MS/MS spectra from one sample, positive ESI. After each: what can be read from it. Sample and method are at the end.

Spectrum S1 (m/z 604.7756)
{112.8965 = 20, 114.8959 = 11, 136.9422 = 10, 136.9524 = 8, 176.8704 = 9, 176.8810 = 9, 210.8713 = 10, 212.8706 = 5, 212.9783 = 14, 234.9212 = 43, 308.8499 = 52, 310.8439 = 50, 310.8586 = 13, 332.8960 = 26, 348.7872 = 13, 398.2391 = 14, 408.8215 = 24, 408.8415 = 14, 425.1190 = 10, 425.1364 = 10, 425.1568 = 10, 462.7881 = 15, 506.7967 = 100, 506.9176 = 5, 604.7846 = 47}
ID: Likely inorganic or metal-containing ion. Elutes at 0.4 min.

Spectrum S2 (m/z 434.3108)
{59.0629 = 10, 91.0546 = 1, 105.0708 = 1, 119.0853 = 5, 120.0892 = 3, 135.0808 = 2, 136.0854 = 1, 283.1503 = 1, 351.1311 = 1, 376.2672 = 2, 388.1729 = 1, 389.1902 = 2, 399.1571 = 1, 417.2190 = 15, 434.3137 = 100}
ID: Small ions: 135.0808 C9H11O+, 119.0853 C9H11+. Elutes at 0.5 min.

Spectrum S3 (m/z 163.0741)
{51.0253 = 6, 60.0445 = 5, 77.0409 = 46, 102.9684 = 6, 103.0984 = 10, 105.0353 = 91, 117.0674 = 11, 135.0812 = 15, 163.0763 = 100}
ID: Small ions: 135.0812 C9H11O+, 103.0984 C3H11N4+. Elutes at 0.9 min.

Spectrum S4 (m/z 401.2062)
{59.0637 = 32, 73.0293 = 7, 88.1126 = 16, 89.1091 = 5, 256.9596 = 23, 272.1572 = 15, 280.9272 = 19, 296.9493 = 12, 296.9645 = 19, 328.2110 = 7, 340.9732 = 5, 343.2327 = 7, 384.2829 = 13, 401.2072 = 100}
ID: Small ions: 88.1126 C5H14N+, 73.0293 C3H5O2+. Elutes at 0.9 min.

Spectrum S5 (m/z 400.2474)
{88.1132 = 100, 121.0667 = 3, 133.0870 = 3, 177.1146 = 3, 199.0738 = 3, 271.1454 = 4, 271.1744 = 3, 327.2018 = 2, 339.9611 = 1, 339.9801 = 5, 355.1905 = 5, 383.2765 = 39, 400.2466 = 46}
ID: Tentative composition C22H35NNaO4+. Another ion of the same compound would help confirm this. Elutes at 1.0 min.

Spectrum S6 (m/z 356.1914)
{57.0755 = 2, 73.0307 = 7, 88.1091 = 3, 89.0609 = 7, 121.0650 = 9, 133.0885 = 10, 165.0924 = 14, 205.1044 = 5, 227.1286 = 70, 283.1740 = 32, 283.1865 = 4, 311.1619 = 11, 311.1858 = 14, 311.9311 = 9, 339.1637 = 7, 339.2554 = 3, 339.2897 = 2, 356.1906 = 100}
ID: Ranked ion formulas (unconfirmed): C14H30NO9+ 0.36. Elutes at 1.2 min.

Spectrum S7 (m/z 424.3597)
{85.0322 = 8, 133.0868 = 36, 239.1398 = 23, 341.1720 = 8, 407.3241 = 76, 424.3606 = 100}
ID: Tentative composition C22H50NO6+. A better scan would help confirm this. Elutes at 1.2 min.

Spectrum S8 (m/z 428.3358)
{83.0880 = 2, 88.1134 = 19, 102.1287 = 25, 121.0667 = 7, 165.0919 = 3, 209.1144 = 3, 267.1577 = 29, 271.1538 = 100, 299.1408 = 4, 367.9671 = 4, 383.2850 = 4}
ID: Tentative composition C24H46NO5+. Elutes at 1.4 min.
Ranked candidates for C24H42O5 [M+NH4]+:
  3,4-didecoxyfuran-2,5-dione, CCCCCCCCCCOC1=C(OCCCCCCCCCC)C(=O)OC1=O, p=0.15
  2-[2-[2-(2-decoxyethoxy)ethoxy]ethoxy]ethoxybenzene, CCCCCCCCCCOCCOCCOCCOCCOc1ccccc1, p=0.04
  not listed, p=0.81
Peak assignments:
  102.1287 C6H16N+
  271.1538 C14H23O5+

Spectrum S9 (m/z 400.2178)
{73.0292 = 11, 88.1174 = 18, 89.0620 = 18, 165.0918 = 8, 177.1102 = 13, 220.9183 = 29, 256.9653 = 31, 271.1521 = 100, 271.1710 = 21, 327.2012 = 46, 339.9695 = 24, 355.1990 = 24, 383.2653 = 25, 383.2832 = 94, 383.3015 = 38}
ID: Precursor loses CH3NO to 355.1990. Small ions: 73.0292 C3H5O2+. Elutes at 1.5 min.

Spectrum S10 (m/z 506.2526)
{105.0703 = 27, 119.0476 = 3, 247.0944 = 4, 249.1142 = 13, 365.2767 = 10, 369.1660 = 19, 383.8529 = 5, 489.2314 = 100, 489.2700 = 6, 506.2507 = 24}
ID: Small ions: 105.0703 C8H9+. Ranked ion formulas (unconfirmed): C25H41NNaO6S+ 0.11. Elutes at 1.5 min.

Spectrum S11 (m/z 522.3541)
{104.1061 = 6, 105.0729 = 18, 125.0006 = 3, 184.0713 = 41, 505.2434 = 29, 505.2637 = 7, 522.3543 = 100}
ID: Ion formula C26H53NO7P+; adduct and structure open. Elutes at 1.6 min.

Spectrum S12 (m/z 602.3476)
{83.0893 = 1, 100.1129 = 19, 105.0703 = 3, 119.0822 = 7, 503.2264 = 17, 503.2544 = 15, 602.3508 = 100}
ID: Small ions: 105.0703 C8H9+, 100.1129 C6H14N+. Elutes at 1.7 min.

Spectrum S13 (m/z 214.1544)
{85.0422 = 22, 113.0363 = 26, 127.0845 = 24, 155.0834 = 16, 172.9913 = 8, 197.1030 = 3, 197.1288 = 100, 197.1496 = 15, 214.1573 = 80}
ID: Precursor loses NH3 to 197.1288. Ranked ion formulas (unconfirmed): C10H20N3O2+ 0.59. If right, neutral C10H19N3O2, [M+H]+. Elutes at 1.7 min.

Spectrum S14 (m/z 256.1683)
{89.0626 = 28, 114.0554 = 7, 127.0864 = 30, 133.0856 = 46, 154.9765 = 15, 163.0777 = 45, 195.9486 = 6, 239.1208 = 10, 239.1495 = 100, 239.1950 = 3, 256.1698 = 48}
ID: Tentative composition C17H22NO+. The call may need more than this one scan. Some main peaks are unassigned, so the spectrum may be mixed. Elutes at 1.7 min.

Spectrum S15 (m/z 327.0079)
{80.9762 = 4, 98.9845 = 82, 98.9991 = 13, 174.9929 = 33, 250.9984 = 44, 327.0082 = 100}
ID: Tentative composition C9H19Cl3O4P+. Elutes at 1.7 min.

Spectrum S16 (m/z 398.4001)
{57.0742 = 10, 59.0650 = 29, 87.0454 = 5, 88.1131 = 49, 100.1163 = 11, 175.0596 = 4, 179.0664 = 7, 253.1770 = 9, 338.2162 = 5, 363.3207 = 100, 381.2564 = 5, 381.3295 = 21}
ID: Tentative composition C25H52NO2+. A better scan would help confirm this. Elutes at 1.8 min.

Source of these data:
Organism or sample type: Homo sapiens
This injection: treatment: before acute exercise; method: QTOF positive mode; material: subcutaneous adipose tissue
Data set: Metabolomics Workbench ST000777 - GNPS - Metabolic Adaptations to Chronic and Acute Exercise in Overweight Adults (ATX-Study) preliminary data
